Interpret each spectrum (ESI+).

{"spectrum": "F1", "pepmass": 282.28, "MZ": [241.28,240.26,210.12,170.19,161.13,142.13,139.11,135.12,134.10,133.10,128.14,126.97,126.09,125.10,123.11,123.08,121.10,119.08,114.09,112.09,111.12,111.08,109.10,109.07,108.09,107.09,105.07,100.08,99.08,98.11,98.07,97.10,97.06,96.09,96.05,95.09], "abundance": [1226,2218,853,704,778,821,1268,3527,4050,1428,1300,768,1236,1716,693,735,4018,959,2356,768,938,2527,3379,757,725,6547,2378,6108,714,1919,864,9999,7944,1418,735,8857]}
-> Ion C18H36NO+, likely [M+H]+ of C18H35NO; structure open. (p = 0.72). Eluted at 978 s.

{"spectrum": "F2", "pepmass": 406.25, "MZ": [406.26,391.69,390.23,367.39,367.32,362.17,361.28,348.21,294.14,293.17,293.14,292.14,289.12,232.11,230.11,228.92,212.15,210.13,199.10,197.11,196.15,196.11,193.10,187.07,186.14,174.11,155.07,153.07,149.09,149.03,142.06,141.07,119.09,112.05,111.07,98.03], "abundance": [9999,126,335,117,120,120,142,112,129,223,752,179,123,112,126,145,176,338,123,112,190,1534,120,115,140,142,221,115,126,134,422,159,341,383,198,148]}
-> [M+H]+ of C30H31N, probably diAMS, CC(C)(c1ccccc1)c1ccc(Nc2ccc(C(C)(C)c3ccccc3)cc2)cc1. Eluted at 979 s.

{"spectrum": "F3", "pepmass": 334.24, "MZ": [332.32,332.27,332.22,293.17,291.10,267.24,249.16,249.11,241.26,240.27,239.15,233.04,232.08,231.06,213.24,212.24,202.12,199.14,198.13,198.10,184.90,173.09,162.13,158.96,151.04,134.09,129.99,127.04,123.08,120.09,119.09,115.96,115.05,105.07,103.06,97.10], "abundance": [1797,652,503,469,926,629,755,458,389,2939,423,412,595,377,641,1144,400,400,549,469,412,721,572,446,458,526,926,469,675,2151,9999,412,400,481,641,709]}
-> Best ion formula, uncertain: C20H32NO3+. (p = 0.68). Eluted at 985 s.

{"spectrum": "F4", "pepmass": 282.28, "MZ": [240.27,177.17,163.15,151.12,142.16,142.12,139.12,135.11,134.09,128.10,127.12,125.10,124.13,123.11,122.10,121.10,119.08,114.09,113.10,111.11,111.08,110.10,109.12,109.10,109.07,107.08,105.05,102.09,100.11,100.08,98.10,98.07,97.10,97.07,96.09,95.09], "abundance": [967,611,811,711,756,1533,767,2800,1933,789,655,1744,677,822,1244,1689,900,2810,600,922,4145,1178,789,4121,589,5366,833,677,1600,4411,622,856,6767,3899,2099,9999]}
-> Ion formula C18H36NO+; adduct and structure open. (p = 1.00). Eluted at 997 s.

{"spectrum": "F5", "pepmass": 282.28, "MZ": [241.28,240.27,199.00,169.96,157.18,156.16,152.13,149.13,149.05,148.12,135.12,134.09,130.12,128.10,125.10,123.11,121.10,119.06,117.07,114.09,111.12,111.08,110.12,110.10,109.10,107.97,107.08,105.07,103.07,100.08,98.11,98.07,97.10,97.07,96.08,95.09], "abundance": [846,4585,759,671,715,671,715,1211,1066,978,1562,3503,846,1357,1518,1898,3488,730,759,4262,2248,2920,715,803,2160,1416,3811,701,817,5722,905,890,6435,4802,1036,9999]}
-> Ion formula C18H36NO+; adduct and structure open. (p = 1.00). Eluted at 999 s.

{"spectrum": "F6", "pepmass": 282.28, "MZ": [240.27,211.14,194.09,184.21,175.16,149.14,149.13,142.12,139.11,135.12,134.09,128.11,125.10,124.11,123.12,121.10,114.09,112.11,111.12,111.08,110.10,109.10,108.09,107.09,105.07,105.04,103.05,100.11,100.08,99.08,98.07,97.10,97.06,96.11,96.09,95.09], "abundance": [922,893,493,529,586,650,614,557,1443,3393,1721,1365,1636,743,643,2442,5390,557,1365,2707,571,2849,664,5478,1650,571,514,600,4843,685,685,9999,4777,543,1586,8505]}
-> Ion C18H36NO+, likely [M+H]+ of C18H35NO; structure open. (p = 0.72). Eluted at 1006 s.

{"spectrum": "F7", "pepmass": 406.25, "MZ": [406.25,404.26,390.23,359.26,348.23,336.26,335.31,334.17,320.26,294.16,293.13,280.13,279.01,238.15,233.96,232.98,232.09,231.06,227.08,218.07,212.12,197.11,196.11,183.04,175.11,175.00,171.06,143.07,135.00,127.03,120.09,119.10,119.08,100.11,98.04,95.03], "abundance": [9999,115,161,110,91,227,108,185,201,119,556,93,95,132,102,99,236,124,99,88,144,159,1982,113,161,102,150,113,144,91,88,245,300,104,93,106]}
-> [M+H]+ of C30H31N, probably diAMS, CC(C)(c1ccccc1)c1ccc(Nc2ccc(C(C)(C)c3ccccc3)cc2)cc1. This scan alone may not settle the call. (p = 0.79). Eluted at 1006 s.
Chance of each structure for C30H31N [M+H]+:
79% diAMS, CC(C)(c1ccccc1)c1ccc(Nc2ccc(C(C)(C)c3ccccc3)cc2)cc1
21% not listed

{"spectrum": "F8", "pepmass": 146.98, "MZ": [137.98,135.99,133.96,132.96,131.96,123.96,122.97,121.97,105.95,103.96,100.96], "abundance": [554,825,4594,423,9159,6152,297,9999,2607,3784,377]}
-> Reads as inorganic or metal-containing ion. (p = 0.80). Eluted at 1013 s.

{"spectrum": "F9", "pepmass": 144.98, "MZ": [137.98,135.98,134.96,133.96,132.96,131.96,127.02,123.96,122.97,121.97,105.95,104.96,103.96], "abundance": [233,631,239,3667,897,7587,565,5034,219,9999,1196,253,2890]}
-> Reads as inorganic or metal-containing ion. (p = 0.80). Eluted at 1014 s.

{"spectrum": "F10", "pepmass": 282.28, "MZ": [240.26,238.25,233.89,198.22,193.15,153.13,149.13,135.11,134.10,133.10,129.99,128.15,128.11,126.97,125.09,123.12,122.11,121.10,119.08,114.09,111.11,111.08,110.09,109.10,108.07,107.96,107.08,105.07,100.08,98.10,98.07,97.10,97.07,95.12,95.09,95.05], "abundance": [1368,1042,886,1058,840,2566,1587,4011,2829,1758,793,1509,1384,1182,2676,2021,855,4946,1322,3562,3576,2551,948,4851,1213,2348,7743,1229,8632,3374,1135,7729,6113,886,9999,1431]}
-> Ion C18H36NO+, likely [M+H]+ of C18H35NO; structure open. (p = 0.71). Eluted at 1025 s.

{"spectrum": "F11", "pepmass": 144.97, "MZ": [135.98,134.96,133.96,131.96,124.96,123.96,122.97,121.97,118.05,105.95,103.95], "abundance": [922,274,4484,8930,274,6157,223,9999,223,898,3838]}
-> Reads as inorganic or metal-containing ion. (p = 0.80). Eluted at 1029 s.

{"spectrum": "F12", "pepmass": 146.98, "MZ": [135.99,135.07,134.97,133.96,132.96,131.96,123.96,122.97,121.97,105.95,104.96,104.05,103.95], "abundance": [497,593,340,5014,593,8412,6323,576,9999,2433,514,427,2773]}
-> Reads as inorganic or metal-containing ion. (p = 0.80). Eluted at 1029 s.

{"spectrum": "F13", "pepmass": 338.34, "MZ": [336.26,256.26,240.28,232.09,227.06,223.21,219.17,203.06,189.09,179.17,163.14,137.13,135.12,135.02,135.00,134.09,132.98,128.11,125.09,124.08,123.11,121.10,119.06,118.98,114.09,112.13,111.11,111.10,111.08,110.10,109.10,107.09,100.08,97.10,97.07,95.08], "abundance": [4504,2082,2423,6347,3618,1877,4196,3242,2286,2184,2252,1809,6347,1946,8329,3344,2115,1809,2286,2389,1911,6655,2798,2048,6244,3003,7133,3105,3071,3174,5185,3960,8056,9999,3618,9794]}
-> Best ion formula, uncertain: C22H44NO+. Eluted at 1032 s.

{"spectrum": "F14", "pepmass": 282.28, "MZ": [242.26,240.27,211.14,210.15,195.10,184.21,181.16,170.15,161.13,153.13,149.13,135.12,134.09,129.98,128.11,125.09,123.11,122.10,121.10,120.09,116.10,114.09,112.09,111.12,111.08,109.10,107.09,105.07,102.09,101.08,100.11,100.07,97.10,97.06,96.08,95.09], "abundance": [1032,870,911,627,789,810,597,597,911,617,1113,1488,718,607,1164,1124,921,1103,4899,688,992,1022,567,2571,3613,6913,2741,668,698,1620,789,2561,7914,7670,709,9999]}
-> Ion C18H36NO+, likely [M+H]+ of C18H35NO; structure open. (p = 0.71). Eluted at 1041 s.

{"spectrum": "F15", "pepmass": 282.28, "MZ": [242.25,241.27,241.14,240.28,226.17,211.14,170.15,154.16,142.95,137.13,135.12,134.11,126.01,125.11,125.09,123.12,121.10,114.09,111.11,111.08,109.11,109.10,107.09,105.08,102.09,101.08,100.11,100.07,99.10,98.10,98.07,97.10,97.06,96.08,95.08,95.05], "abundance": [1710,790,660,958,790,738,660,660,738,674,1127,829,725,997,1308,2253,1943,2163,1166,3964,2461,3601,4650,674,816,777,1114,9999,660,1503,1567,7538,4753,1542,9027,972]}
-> Best ion formula, uncertain: C18H36NO+. (p = 0.78). Eluted at 1043 s.

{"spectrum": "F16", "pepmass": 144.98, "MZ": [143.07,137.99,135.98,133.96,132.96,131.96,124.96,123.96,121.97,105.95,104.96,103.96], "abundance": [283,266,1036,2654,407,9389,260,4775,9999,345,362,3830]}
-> Reads as inorganic or metal-containing ion. (p = 0.80). Eluted at 1044 s.

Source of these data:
Acquired on: compact
Method: LC-MS/MS, Bruker compact
Run type: blank
Dataset: 20200304 WT laeA P.solitum extracts
Keywords: fungi, laeA
